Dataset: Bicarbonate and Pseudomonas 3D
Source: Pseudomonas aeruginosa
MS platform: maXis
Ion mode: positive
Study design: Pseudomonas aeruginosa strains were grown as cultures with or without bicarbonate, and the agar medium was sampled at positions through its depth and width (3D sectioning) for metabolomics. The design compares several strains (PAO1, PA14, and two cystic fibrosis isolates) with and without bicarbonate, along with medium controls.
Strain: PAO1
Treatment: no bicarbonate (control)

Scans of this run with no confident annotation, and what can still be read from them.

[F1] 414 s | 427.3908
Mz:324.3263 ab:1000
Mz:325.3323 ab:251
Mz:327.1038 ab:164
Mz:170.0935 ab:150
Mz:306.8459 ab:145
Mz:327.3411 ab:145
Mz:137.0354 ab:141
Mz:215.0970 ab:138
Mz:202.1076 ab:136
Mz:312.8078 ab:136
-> Best ion formula, uncertain: C25H51N2O3+.

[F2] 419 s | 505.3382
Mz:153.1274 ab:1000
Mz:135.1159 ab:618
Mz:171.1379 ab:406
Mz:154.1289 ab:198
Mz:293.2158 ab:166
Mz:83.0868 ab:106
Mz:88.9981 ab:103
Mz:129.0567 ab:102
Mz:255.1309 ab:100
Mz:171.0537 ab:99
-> Likely Rha-C10-C10, CCCCCCCC(CC(=O)O)OC(=O)CC(CCCCCCC)OC1OC(C)C(O)C(O)C1O or a close isomer (C26H48O9, [M+H]+). Confidence 0.74.
Candidates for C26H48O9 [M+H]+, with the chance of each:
  Rha-C10-C10, CCCCCCCC(CC(=O)O)OC(=O)CC(CCCCCCC)OC1OC(C)C(O)C(O)C1O, p=43%
  not listed, p=57%
Annotated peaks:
  171.1379 C10H19O2+
  153.1274 C10H17O+
  135.1159 C10H15+

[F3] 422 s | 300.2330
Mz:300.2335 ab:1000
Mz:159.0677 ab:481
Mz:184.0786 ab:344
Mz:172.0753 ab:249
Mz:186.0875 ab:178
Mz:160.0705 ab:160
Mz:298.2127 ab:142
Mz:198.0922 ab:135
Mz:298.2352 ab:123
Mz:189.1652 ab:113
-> Best ion formula, uncertain: C20H30NO+.

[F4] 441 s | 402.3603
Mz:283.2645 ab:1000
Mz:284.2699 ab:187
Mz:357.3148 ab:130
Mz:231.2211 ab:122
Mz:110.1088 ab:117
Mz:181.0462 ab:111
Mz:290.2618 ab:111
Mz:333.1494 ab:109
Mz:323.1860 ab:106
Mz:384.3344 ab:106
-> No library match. Ranked ion formulas (unconfirmed): C23H48NO4+ (34% of fragment height).

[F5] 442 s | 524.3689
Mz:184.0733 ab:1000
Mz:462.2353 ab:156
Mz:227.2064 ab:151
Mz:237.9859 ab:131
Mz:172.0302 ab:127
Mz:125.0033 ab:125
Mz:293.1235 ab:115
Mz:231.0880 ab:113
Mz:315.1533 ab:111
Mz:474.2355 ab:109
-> Best ion formula, uncertain: C26H55NO7P+.

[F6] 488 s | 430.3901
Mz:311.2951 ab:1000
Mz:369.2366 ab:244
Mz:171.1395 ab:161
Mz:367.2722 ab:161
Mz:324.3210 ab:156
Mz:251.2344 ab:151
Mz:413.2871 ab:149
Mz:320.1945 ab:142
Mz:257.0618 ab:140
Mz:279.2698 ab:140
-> Best ion formula, uncertain: C25H52NO4+. Some main peaks are unassigned, so the spectrum may be mixed.

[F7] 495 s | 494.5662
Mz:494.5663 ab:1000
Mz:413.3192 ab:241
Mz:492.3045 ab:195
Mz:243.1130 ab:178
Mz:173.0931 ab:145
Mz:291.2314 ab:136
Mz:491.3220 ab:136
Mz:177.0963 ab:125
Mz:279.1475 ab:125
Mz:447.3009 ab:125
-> Best ion formula, uncertain: C34H72N+. This scan alone may not settle the call. Some main peaks are unassigned, so the spectrum may be mixed.

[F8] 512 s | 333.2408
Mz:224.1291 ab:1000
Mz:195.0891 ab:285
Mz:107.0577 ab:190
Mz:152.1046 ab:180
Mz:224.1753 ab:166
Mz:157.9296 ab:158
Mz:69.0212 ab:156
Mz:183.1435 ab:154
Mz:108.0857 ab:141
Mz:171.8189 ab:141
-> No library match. Formula: undetermined.

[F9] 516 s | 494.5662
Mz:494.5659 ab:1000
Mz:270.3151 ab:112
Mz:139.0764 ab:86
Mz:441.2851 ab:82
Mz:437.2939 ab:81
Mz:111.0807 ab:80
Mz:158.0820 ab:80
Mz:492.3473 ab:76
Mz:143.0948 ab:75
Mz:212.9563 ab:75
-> Best ion formula, uncertain: C34H72N+.

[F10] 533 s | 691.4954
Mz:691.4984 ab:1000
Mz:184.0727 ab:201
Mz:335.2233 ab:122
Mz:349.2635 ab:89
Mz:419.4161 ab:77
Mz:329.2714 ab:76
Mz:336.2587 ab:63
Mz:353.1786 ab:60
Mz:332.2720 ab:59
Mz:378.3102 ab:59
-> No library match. Formula: undetermined.

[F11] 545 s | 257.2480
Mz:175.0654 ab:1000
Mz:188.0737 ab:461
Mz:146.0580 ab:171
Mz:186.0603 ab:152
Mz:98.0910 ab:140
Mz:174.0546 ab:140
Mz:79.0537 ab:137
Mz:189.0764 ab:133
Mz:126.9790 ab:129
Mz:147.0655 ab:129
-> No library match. Formula: undetermined.

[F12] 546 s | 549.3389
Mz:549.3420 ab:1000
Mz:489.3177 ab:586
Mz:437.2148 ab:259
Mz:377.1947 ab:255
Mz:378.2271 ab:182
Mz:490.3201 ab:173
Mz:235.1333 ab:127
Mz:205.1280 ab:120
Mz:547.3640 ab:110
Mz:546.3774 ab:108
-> Best ion formula, uncertain: C29H50NaO8+. This scan alone may not settle the call. Confidence 0.75.
Annotated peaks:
  549.3420 precursor
  489.3177 C27H46NaO6+
  437.2148 C21H34NaO8+
  377.1947 C19H30NaO6+
  235.1333 C14H19O3+

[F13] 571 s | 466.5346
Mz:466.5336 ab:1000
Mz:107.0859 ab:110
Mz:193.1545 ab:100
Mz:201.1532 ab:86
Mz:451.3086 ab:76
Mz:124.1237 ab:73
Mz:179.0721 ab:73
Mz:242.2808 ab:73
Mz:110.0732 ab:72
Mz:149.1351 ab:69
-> Best ion formula, uncertain: C32H68N+.

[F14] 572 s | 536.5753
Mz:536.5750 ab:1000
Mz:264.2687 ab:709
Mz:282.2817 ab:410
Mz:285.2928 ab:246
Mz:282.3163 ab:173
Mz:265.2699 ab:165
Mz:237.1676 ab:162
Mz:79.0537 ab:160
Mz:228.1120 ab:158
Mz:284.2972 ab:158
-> Best ion formula, uncertain: C36H74NO+. This scan alone may not settle the call. Some main peaks are unassigned, so the spectrum may be mixed.

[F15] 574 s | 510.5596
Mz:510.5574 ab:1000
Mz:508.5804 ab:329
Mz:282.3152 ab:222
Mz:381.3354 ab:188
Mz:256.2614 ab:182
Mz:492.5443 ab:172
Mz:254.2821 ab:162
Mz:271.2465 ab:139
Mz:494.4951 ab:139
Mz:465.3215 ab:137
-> Best ion formula, uncertain: C34H72NO+. This scan alone may not settle the call. Some main peaks are unassigned, so the spectrum may be mixed.

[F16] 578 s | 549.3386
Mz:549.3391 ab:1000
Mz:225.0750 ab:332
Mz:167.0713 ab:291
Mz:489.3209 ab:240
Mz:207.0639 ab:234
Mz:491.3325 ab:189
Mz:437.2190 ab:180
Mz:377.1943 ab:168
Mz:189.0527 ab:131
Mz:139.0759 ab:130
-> Best ion formula, uncertain: C29H50NaO8+. This scan alone may not settle the call. Confidence 0.64.
Annotated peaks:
  549.3391 precursor
  377.1943 C19H30NaO6+
  225.0750 C11H13O5+
  189.0527 C9H10NaO3+
  167.0713 C9H11O3+
  139.0759 C8H11O2+

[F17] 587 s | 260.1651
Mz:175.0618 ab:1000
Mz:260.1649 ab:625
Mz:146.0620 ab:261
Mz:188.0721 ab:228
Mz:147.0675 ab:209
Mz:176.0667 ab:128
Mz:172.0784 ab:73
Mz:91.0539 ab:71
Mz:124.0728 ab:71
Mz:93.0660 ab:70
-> Likely formula C16H21NO2 ([M+H]+, ion C16H22NO2+). Confidence 0.84.
Candidates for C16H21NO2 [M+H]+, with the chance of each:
  2-heptyl-3-hydroxy-4(1H)-Quinolone, CCCCCCCc1nc2ccccc2c(O)c1O, p=31%
  not listed, p=69%
Annotated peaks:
  260.1649 precursor
  175.0618 C10H9NO2+•
  147.0675 C9H9NO+•
  91.0539 C7H7+

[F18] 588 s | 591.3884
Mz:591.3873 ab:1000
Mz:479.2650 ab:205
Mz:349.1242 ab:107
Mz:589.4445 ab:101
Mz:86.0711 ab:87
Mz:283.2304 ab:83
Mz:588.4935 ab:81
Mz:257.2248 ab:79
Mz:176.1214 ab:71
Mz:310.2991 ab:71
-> Best ion formula, uncertain: C34H55O8+.

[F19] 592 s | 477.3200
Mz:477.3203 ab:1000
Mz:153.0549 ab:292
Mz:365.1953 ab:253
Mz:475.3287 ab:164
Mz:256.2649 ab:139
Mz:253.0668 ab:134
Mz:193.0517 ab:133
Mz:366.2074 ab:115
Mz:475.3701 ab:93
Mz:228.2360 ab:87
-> Best ion formula, uncertain: C26H46NaO6+. This scan alone may not settle the call.

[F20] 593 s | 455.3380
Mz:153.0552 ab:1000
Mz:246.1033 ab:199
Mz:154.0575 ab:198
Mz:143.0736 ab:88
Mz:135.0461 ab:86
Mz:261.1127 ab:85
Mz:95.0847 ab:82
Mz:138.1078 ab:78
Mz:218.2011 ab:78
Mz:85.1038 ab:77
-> Best ion formula, uncertain: C26H47O6+. Confidence 0.63.
Annotated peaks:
  153.0552 C8H9O3+
  95.0847 C7H11+

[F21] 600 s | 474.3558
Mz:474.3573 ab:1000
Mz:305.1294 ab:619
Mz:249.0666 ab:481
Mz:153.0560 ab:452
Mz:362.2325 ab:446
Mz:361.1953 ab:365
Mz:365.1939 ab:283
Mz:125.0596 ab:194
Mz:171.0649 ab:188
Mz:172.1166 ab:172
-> Best ion formula, uncertain: C29H48NO4+. This scan alone may not settle the call.

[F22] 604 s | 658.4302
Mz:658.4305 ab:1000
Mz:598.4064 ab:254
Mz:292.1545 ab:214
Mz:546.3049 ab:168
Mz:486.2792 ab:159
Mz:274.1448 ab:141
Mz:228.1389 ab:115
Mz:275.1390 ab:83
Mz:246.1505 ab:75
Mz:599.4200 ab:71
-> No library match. Formula: undetermined. Precursor loses C2H4O2 to 598.4064.

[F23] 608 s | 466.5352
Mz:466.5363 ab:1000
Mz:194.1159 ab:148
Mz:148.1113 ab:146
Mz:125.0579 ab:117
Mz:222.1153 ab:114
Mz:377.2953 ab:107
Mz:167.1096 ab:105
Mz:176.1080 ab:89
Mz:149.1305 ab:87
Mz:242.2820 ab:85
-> Best ion formula, uncertain: C32H68N+.

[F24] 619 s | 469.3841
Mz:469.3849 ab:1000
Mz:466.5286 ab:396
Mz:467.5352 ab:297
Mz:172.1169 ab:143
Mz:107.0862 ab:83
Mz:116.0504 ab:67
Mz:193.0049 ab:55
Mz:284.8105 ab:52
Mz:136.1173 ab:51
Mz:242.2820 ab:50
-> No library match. Formula: undetermined. By mass alone: 116.0504 C8H6N+, 107.0862 C8H11+.

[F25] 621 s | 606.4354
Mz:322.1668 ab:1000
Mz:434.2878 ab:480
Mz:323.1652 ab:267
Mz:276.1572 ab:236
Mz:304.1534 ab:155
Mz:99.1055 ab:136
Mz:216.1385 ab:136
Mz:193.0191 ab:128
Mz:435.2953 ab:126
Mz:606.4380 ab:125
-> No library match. Formula: undetermined.

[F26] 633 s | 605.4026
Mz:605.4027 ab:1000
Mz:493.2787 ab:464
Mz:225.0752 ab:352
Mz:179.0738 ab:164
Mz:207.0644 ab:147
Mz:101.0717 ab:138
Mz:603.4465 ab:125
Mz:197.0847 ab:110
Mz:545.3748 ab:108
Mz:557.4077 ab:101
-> Best ion formula, uncertain: C33H58NaO8+. Another ion of the same compound would help confirm this.

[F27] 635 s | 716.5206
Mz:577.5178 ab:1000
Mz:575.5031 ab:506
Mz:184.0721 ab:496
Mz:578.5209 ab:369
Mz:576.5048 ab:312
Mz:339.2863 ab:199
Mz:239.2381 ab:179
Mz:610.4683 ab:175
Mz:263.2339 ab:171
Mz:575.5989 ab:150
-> Best ion formula, uncertain: C39H75NO8P+. Confidence 0.84.
Annotated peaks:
  577.5178 C37H69O4+
  575.5031 C37H67O4+
  339.2863 C21H39O3+
  239.2381 C16H31O+
  184.0721 C5H15NO4P+

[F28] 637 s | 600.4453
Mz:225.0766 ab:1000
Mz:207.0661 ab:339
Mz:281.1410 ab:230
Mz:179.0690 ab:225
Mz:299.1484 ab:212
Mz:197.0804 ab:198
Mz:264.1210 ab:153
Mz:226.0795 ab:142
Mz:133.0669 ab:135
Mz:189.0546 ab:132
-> Best ion formula, uncertain: C33H62NO8+. This scan alone may not settle the call. Confidence 0.79.
Annotated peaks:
  299.1484 C15H23O6+
  281.1410 C18H19NO2+•
  264.1210 C14H18NO4+
  225.0766 C11H13O5+
  207.0661 C11H11O4+
  197.0804 C10H13O4+
  189.0546 C11H9O3+
  179.0690 C10H11O3+

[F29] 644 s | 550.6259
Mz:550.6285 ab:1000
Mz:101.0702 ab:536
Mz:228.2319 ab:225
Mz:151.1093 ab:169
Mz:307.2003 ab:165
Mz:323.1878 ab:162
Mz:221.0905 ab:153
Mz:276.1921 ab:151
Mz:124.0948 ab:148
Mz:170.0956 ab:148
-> Best ion formula, uncertain: C38H80N+. This scan alone may not settle the call. Some main peaks are unassigned, so the spectrum may be mixed.

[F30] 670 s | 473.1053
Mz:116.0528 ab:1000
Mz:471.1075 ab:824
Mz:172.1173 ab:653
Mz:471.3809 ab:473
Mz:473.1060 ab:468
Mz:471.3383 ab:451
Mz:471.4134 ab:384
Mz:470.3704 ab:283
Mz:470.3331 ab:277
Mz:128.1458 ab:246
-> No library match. Formula: undetermined.
